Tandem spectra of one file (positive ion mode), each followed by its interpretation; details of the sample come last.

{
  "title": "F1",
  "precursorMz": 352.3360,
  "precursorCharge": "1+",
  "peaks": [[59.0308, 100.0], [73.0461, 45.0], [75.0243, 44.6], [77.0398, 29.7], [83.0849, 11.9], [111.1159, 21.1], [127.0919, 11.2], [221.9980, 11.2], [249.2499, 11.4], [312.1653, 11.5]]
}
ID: Small ions: 111.1159 C8H15+, 83.0849 C6H11+. Formula: undetermined. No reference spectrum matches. RT = 1327 s

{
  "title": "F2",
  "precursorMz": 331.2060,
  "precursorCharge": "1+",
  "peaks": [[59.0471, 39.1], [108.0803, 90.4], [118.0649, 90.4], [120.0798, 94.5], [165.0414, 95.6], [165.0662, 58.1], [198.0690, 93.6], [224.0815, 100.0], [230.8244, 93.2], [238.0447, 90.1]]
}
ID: Small ions: 120.0798 C8H10N+, 118.0649 C8H8N+, 108.0803 C7H10N+. Often a marker: 120.0798 (phenylalanine immonium); isomers are possible. Formula: undetermined. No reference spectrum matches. RT = 1343 s

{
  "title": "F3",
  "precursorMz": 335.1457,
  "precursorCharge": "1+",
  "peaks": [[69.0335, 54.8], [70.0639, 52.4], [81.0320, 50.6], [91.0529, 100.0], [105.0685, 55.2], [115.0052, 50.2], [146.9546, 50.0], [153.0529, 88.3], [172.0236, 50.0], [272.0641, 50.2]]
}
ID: Small ions: 105.0685 C8H9+, 91.0529 C7H7+, 70.0639 C4H8N+, 69.0335 C4H5O+. Often a marker: 91.0529 (benzyl or tropylium), 70.0639 (proline immonium); isomers are possible. Formula: undetermined. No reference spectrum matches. RT = 1349 s

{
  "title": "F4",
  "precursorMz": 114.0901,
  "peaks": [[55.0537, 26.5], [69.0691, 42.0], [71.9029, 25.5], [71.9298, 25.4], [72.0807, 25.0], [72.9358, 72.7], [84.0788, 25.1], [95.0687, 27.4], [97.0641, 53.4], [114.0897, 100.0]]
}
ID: Ion C6H12NO+, likely [M+H]+ of C6H11NO; structure open. RT = 1378 s

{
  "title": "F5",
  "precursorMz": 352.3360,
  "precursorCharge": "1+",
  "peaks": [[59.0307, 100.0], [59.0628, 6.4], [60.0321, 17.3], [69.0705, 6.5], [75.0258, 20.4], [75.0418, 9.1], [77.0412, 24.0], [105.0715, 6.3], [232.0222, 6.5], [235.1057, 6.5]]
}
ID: Formula: undetermined. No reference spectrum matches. RT = 1384 s

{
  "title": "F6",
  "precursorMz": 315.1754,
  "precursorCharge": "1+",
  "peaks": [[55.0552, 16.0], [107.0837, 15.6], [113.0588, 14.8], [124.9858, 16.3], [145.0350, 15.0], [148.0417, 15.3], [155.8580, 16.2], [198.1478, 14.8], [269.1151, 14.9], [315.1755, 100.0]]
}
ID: Tentative composition C14H28NaO6+. RT = 1403 s

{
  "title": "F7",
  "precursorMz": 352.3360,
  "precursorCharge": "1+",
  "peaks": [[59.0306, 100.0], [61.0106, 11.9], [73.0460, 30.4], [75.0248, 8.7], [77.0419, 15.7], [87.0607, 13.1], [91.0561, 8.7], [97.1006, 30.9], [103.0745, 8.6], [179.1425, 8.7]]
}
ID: Small ions: 97.1006 C7H13+. Formula: undetermined. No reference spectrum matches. RT = 1417 s

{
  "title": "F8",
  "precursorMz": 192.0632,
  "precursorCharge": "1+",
  "peaks": [[69.0698, 7.5], [81.0684, 13.1], [109.1012, 14.2], [120.0445, 13.7], [121.0275, 100.0, "C7H5O2+ (loss of C3H5NO)"], [122.0323, 26.6], [134.0567, 13.1], [162.0530, 45.2, "C9H8NO2+ (loss of CH2O)"], [163.0563, 8.1], [192.0622, 18.8, "precursor"]]
}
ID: Tentative composition C10H10NO3+. RT = 1424 s

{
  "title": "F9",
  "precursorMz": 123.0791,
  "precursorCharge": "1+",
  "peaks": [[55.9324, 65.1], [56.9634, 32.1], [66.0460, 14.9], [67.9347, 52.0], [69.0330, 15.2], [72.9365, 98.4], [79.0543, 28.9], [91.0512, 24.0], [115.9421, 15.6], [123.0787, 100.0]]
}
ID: Tentative composition C8H11O+. A better scan would help confirm this. Some main peaks are unassigned, so the spectrum may be mixed. RT = 1431 s

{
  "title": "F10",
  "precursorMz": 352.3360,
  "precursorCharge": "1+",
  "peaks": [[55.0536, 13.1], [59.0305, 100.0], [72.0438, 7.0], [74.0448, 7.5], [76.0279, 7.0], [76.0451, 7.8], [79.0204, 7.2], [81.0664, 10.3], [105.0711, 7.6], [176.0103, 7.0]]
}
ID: Small ions: 72.0438 C3H6NO+, 55.0536 C4H7+. Formula: undetermined. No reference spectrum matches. RT = 1446 s

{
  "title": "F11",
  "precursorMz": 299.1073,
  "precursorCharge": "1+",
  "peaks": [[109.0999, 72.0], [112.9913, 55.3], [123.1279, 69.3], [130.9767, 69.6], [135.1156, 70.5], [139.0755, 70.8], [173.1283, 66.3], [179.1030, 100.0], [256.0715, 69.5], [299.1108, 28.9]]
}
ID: Composition C12H20NaO7+; not identified further. A better scan would help confirm this. RT = 1451 s

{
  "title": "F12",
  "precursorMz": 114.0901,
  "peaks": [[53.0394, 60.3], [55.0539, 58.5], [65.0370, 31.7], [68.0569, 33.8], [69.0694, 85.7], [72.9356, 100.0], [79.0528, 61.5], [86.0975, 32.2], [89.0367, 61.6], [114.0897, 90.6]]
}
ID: Ion C6H12NO+, likely [M+H]+ of C6H11NO; structure open. RT = 1458 s

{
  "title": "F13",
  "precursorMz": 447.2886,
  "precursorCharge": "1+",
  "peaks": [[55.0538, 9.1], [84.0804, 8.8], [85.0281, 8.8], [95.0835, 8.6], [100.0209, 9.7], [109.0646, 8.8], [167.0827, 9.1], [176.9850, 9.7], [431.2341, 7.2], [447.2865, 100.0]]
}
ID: Small ions: 109.0646 C7H9O+, 85.0281 C4H5O2+, 84.0804 C5H10N+, 55.0538 C4H7+. Often a marker: 84.0804 (lysine or pipecolate immonium); isomers are possible. Formula: undetermined. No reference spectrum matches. RT = 1462 s

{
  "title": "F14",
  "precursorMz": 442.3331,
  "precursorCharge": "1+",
  "peaks": [[57.0340, 6.8, "C3H5O+"], [59.0485, 100.0, "C3H7O+"], [59.0815, 5.2], [97.0649, 3.6], [99.0796, 3.6], [117.0889, 50.9, "C6H13O2+"], [125.0590, 3.6], [175.1298, 20.5], [251.1836, 5.5, "C12H27O5+"], [345.0975, 3.7]]
}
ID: [M+NH4]+ of C21H44O8, probably PPG (7), CC(O)COC(C)COC(C)COC(C)COC(C)COC(C)COC(C)CO. A better scan would help confirm this. RT = 1462 s.
Chance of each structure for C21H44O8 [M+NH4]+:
  PPG (7), CC(O)COC(C)COC(C)COC(C)COC(C)COC(C)COC(C)CO, p=0.87
  something else, p=0.13

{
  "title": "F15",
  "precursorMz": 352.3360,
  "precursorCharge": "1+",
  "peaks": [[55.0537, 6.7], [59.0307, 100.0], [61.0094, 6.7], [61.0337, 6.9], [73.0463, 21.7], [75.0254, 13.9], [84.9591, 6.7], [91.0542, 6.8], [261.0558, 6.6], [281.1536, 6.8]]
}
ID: Small ions: 91.0542 C7H7+, 55.0537 C4H7+. Formula: undetermined. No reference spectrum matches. RT = 1472 s

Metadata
Source: Brachypodium distachyon and Pseudomonas fluorescens
Acquired on: 6520 Quadrupole Time-of-Flight LC/MS
Material: plant growth solution
Strain: Bd21 and SBW25
Data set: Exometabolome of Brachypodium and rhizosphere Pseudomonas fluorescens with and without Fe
